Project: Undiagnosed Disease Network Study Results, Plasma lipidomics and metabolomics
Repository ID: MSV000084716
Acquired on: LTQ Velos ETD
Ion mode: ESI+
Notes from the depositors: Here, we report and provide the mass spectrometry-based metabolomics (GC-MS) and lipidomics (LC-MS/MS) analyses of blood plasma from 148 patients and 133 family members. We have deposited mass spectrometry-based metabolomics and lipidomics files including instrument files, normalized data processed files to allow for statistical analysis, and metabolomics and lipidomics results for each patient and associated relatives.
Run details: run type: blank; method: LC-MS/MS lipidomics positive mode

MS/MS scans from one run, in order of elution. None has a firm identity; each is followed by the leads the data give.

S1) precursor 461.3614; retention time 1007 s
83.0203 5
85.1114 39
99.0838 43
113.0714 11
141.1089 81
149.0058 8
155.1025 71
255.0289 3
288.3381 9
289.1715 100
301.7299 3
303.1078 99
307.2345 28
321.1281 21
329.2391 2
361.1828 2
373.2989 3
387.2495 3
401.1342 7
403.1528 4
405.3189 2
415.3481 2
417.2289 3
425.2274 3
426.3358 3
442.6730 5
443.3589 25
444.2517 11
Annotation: Ion formula probably C29H49O4+. A better scan would help confirm this. Some main peaks are unassigned, so the spectrum may be mixed.

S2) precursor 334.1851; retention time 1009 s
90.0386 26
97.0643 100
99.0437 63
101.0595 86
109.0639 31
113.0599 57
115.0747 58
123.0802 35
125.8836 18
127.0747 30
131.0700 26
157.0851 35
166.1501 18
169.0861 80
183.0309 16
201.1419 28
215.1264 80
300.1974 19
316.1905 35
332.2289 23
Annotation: Ion formula probably C15H28NO7+. The call may need more than this one scan.

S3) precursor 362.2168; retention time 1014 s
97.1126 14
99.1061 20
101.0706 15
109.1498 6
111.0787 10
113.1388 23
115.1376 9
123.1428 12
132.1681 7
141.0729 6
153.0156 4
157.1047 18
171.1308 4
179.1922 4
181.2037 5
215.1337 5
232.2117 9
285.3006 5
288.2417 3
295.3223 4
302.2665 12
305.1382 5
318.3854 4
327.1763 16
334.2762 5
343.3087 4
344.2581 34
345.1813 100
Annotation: The ion is C17H32NO7+. A better scan would help confirm this.

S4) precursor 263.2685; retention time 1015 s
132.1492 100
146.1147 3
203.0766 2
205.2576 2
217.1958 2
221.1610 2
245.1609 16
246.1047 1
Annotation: Ion formula probably C14H35N2O2+. A better scan would help confirm this. Some main peaks are unassigned, so the spectrum may be mixed.

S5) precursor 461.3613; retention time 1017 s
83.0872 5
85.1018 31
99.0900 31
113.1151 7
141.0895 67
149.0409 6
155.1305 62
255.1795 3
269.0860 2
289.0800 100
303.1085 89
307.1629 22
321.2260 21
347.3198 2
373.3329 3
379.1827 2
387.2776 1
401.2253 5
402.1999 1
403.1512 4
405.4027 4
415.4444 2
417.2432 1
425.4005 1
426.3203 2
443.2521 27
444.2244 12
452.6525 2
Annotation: Ion formula probably C29H49O4+. A better scan would help confirm this. Some main peaks are unassigned, so the spectrum may be mixed.

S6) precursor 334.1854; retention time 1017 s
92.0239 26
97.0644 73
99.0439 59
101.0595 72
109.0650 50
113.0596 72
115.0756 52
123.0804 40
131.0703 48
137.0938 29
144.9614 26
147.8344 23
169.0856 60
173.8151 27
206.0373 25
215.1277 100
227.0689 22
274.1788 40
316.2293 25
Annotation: Ion formula probably C15H28NO7+. The call may need more than this one scan.

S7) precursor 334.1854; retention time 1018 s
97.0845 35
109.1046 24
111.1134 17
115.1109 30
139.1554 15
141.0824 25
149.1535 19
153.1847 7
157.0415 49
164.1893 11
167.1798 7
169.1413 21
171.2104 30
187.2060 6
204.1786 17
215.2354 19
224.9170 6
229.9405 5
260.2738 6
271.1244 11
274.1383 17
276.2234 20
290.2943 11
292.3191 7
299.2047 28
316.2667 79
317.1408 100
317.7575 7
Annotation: Fragments with one fitting formula: 167.1798 C12H23+.

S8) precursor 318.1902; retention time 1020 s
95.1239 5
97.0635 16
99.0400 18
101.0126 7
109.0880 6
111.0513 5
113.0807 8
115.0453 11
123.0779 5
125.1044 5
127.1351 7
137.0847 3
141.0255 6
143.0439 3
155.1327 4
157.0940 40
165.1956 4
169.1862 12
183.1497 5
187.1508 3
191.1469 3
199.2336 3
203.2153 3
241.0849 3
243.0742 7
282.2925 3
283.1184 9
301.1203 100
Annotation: The ion is C15H28NO6+. A better scan would help confirm this. Some main peaks are unassigned, so the spectrum may be mixed.
